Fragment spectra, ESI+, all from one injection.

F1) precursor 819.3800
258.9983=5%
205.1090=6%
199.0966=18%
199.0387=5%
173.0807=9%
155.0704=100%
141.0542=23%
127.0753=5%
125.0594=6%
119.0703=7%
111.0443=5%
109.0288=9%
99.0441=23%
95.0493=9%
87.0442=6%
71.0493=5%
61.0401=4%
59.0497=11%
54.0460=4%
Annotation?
By mass alone: 155.0704 C8H11O3+, 127.0753 C7H11O2+, 119.0703 C5H11O3+, 111.0443 C6H7O2+, 109.0288 C6H5O2+, 99.0441 C5H7O2+, 95.0493 C6H7O+, 87.0442 C4H7O2+, 59.0497 C3H7O+. No confident formula. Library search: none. Retention 5.6 min.

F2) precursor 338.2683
338.2726=11% = precursor
331.6975=8%
320.2582=74% = C20H34NO2+ (loss of H2O)
305.9111=9%
264.7592=10%
240.1972=17%
222.1855=14% = C14H24NO+
195.1234=10%
171.1170=30% = C13H15+
161.1337=10%
156.0932=12% = C12H12+•
145.1007=11% = C11H13+
133.0647=100% = C9H9O+
119.0854=16% = C9H11+
109.1014=10% = C8H13+
99.0804=14% = C6H11O+
95.0856=9% = C7H11+
89.0594=13%
81.0700=10% = C6H9+
71.0859=29% = C5H11+
62.0605=50% = C2H8NO+
57.0705=7% = C4H9+
What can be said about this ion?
Probably NAE 18:3;O, C20H35NO3, as [M+H]+. This scan alone may not settle the call. Retention 5.7 min.

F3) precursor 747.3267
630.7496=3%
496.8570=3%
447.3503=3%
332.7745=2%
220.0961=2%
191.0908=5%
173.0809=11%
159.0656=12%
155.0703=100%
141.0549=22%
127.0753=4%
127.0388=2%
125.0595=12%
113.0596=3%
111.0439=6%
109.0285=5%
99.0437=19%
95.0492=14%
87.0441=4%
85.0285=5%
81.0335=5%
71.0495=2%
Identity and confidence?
By mass alone: 155.0703 C8H11O3+, 141.0549 C7H9O3+, 111.0439 C6H7O2+, 109.0285 C6H5O2+, 95.0492 C6H7O+, 81.0335 C5H5O+. Tentative formulas, best first: C44H47N2O9+, score 0.12. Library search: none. Retention 5.7 min.

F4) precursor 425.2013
203.0906=4% = C9H15O5+
199.0963=12% = C10H15O4+
185.0813=6% = C9H13O4+
173.0815=6% = C8H13O4+
159.0654=4% = C7H11O4+
155.0705=100% = C8H11O3+
143.0705=10% = C7H11O3+
141.0545=32% = C7H9O3+
127.0751=5% = C7H11O2+
127.0390=16% = C6H7O3+
125.0600=13% = C7H9O2+
119.0702=35% = C5H11O3+
113.0600=13% = C6H9O2+
111.0440=6% = C6H7O2+
109.0285=24% = C6H5O2+
99.0441=44% = C5H7O2+
97.0282=6% = C5H5O2+
95.0490=23% = C6H7O+
87.0442=39% = C4H7O2+
85.0287=17% = C4H5O2+
81.0337=13% = C5H5O+
59.0496=50% = C3H7O+
What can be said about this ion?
Best ion formula, uncertain: C18H33O11+. Retention 5.7 min.

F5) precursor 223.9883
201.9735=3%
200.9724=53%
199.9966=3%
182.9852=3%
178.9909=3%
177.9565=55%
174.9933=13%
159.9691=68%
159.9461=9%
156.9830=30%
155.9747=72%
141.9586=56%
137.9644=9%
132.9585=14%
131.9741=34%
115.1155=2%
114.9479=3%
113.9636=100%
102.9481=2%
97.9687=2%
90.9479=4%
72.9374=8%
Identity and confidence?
Reads as inorganic or metal-containing ion. Retention 5.7 min.

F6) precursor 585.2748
466.7826=2%
374.7584=2%
352.7351=2%
205.1072=2%
191.0906=2%
173.0807=10% = C8H13O4+
163.1071=2%
155.0703=100% = C8H11O3+
147.8537=2%
141.0545=11% = C7H9O3+
127.0754=4%
127.0382=2%
125.0597=10% = C7H9O2+
113.0597=7% = C6H9O2+
111.0442=3%
109.0286=3%
99.0440=21% = C5H7O2+
95.0492=16% = C6H7O+
89.0596=2%
85.0287=3%
81.0335=8% = C5H5O+
75.0442=2%
Best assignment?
Best ion formula, uncertain: C25H45O15+. Retention 5.7 min.

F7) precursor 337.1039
337.1042=100% = precursor
319.2253=3%
177.1282=2%
155.1070=10%
151.1114=5% = C10H15O+
137.0965=6% = C9H13O+
119.0855=2% = C9H11+
109.1010=5% = C8H13+
99.0802=2% = C6H11O+
95.0855=11% = C7H11+
93.0697=3% = C7H9+
85.0285=1% = C4H5O2+
71.0857=2% = C5H11+
71.0495=1% = C4H7O+
67.0544=1% = C5H7+
Identity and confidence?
Best ion formula, uncertain: C18H18NaO5+. This ion alone may not settle the call. Retention 5.7 min.

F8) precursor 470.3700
453.3421=18% = C23H49O8+ (loss of NH3)
447.3417=4%
335.2301=4%
327.2008=4%
277.7957=4%
259.2282=3%
257.7776=3%
215.2011=7% = C13H27O2+
177.1124=18% = C8H17O4+
133.0859=56% = C6H13O3+
127.1483=4% = C9H19+
117.0910=5% = C6H13O2+
109.0283=5% = C6H5O2+
89.0598=100% = C4H9O2+
87.0443=4% = C4H7O2+
85.1012=31% = C6H13+
73.0652=5% = C4H9O+
71.0859=43% = C5H11+
59.0496=4% = C3H7O+
57.0704=18% = C4H9+
54.0615=3%
Best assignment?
Tentatively CCCCCCCCCOCCOCCOCCOCCOCCOCCOCCO or a related isomer (C23H48O8, [M+NH4]+). Class: Organooxygen compounds. Retention 5.7 min.
Chance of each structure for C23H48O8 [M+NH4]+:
- 0.41 CCCCCCCCCOCCOCCOCCOCCOCCOCCOCCO
- 0.03 CCC(C)CCCCCOCCOCCOCCOCCOCCOCCOCCO (in silico)
- 0.03 CC(C)CCCCCCOCCOCCOCCOCCOCCOCCOCCO (in silico)
- 0.53 other

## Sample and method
Source: Homo sapiens
Instrument: Q Exactive
Preparation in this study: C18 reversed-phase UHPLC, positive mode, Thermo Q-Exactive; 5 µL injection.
Sample metadata: time: 12:00; method: C18 reversed-phase, positive mode, Q Exactive
Data set: SEED - - part 1 Jan 2018
Repository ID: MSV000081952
